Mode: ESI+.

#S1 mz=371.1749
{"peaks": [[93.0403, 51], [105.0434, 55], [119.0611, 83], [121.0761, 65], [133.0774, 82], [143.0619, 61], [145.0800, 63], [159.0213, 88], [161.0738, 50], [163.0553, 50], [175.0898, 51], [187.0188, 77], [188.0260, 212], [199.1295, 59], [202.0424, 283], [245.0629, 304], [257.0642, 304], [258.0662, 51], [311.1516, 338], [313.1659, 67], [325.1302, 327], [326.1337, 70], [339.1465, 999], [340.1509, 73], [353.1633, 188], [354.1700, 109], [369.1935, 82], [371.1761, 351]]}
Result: Losses from the precursor: H2O to 353.1633. Observed at 3.9 min.

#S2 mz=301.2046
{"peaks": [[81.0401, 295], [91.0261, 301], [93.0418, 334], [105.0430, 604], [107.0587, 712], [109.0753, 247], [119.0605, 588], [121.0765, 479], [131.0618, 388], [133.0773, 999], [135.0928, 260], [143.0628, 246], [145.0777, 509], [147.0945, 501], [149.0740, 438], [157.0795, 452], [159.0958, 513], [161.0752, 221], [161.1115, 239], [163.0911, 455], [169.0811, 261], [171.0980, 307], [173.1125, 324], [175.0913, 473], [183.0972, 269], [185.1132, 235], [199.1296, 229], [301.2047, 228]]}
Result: No annotation. Observed at 4.3 min.

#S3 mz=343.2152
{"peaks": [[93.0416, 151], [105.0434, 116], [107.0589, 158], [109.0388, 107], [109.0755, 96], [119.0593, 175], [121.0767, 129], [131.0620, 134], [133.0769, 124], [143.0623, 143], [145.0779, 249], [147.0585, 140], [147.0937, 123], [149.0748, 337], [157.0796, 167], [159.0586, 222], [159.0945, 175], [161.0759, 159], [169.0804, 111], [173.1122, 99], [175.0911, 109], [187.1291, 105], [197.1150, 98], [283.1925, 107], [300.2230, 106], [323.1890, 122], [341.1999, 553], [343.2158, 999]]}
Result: Losses from the precursor: C2H4O2 to 283.1925. Low-mass fragments fit 109.0755 C6H9N2+. Observed at 4.2 min.

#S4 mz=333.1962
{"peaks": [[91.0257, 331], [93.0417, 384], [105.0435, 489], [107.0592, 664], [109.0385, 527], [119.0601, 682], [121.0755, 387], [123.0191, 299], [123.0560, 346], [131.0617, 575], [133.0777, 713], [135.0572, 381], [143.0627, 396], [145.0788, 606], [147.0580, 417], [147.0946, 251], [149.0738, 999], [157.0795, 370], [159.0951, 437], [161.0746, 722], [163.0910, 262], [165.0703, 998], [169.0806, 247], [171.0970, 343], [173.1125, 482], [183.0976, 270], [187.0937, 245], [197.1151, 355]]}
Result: Low-mass fragments fit 165.0703 C13H9+, 123.0191 C5H3N2O2+, 119.0601 C7H7N2+. Observed at 4.4 min.

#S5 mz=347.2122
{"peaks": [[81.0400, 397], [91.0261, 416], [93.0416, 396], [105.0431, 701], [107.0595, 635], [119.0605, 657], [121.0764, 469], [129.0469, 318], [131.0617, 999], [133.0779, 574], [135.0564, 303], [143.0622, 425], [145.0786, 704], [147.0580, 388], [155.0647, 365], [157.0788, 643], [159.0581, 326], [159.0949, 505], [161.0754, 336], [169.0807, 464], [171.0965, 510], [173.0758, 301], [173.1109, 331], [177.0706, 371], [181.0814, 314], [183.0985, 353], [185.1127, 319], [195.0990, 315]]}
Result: Low-mass fragments fit 119.0605 C7H7N2+. Observed at 4.0 min.

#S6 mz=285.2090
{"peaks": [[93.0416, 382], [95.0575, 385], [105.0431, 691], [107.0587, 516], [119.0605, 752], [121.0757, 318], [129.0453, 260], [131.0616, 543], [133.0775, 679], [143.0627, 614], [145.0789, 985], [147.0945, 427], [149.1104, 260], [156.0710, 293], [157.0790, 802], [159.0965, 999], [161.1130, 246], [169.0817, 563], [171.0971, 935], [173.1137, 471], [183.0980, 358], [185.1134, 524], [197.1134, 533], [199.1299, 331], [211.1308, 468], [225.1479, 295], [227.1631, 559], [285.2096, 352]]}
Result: Low-mass fragments fit 129.0453 C8H5N2+, 119.0605 C7H7N2+. Observed at 4.4 min.

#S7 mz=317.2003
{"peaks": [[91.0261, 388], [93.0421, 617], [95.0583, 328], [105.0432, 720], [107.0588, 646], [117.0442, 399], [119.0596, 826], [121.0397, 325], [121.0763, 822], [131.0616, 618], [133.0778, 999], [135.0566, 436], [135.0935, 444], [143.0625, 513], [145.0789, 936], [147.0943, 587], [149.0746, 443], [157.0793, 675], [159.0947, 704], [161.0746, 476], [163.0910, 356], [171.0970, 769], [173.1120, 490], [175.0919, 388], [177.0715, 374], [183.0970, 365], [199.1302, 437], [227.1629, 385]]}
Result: Low-mass fragments fit 117.0442 C7H5N2+. Observed at 4.5 min.

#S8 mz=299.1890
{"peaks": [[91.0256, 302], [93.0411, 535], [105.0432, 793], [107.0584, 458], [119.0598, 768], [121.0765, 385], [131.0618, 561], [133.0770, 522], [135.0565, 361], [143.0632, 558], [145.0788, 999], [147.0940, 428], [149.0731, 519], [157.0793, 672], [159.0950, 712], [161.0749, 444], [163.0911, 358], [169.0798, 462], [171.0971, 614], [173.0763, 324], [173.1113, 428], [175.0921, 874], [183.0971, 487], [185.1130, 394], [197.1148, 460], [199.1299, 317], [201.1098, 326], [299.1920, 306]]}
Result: No confident match or formula. Observed at 4.4 min.

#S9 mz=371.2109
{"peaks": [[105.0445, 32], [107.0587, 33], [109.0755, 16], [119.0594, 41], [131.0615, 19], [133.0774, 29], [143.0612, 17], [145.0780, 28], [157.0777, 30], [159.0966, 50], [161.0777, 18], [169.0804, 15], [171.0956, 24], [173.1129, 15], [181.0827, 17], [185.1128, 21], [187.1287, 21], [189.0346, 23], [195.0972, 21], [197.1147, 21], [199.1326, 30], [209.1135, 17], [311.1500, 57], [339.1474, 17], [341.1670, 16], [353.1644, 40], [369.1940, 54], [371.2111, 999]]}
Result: Low-mass fragments fit 109.0755 C6H9N2+, 105.0445 C6H5N2+. Observed at 4.0 min.

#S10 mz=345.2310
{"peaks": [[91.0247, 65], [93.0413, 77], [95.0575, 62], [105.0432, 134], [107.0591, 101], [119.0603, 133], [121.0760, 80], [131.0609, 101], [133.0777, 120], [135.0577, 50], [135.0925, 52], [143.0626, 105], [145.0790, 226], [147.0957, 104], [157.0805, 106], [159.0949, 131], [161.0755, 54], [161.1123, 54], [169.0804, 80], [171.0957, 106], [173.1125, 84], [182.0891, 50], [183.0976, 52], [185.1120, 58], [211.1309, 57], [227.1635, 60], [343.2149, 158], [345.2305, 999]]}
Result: Low-mass fragments fit 119.0603 C7H7N2+. Observed at 4.5 min.

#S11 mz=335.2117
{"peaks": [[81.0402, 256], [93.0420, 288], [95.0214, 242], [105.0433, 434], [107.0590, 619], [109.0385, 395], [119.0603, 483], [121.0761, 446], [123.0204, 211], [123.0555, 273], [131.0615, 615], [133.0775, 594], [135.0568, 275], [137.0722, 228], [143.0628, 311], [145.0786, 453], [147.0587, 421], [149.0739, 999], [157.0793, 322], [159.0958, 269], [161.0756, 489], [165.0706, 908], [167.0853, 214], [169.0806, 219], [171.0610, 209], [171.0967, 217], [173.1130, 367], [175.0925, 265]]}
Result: Low-mass fragments fit 123.0555 C6H7N2O+, 119.0603 C7H7N2+. Observed at 4.4 min.

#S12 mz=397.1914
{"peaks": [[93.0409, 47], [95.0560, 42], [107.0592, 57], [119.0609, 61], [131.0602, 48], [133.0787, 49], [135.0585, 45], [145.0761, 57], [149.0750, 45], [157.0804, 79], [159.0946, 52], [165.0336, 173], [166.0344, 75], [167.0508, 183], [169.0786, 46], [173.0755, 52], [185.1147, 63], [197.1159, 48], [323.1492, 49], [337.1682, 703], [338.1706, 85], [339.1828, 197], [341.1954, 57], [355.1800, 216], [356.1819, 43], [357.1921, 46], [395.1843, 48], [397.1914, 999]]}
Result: Losses from the precursor: C2H2O to 355.1800. Low-mass fragments fit 119.0609 C7H7N2+. Observed at 4.3 min.

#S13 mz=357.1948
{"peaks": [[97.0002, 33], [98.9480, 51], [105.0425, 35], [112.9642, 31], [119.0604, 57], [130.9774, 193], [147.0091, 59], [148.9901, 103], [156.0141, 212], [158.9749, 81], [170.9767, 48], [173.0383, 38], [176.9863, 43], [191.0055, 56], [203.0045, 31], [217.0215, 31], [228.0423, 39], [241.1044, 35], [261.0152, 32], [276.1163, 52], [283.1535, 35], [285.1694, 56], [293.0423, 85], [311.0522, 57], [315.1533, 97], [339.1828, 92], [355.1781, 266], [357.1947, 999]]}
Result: Losses from the precursor: H2O to 339.1828. Low-mass fragments fit 119.0604 C7H7N2+. Observed at 4.2 min.

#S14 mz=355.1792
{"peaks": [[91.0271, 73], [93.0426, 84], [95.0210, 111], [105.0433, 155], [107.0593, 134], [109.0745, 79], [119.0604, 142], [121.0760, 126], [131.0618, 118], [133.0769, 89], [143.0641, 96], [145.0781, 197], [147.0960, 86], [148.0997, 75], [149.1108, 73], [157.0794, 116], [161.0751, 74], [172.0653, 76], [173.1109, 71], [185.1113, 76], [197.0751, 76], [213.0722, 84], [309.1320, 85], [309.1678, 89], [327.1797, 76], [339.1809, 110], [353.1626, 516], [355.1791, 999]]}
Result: Low-mass fragments fit 119.0604 C7H7N2+. Formula candidates: C17H28N2O4P+ (score 0.35, explains 45%). Observed at 4.3 min.

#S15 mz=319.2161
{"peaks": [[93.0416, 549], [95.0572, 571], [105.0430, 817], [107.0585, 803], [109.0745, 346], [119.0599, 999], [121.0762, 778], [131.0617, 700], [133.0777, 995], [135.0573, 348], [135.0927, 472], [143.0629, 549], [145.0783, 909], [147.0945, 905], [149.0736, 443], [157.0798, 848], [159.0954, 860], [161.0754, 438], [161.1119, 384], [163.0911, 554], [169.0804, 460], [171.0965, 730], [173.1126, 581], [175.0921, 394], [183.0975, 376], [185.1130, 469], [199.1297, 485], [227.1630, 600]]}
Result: Low-mass fragments fit 119.0599 C7H7N2+. Observed at 4.3 min.

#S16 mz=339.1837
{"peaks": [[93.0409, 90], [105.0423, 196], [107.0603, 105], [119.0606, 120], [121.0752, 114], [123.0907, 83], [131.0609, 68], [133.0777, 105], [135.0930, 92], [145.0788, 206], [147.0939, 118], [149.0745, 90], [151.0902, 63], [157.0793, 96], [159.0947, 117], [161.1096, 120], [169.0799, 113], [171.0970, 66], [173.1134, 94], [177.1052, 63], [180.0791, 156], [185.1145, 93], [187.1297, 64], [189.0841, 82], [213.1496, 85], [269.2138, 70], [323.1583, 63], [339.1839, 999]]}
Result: Low-mass fragments fit 119.0606 C7H7N2+, 107.0603 C6H7N2+. Observed at 4.1 min.

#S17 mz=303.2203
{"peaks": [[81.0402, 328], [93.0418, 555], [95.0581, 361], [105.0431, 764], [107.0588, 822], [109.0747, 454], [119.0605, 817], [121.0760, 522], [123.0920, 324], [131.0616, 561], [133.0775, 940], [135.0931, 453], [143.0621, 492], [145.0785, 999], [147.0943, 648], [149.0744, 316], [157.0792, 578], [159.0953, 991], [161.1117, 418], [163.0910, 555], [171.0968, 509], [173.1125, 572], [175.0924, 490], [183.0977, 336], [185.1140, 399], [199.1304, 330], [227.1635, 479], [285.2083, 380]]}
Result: Losses from the precursor: H2O to 285.2083. Observed at 4.0 min.

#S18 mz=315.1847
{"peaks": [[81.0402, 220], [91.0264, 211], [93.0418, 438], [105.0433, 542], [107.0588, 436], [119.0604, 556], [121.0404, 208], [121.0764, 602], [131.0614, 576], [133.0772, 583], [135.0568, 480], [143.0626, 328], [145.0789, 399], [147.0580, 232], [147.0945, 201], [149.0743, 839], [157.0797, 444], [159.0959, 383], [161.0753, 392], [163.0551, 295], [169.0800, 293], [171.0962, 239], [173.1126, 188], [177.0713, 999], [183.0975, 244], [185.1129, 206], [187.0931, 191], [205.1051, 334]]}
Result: Low-mass fragments fit 119.0604 C7H7N2+. Observed at 3.9 min.

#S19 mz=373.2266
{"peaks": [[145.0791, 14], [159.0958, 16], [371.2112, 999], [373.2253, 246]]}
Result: Tentative composition C25H29N2O+. A better scan would help confirm this. Observed at 4.2 min.

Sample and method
Sample origin: Sarcophyton glaucum
MS platform: maXis
Study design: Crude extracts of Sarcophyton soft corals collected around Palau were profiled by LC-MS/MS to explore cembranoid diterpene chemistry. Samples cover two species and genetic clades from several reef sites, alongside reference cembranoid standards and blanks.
Strain: S. glaucum clade D
Material: soft coral crude extract
Latitude and longitude as deposited: 7.08 N, 134.26 E
Method: C18 reverse phase, ESI positive, maXis
Setting: Turtle Cove
Extract: dichloromethane-methanol (1:1)
Study: Sarcophyton coral samples from Palau
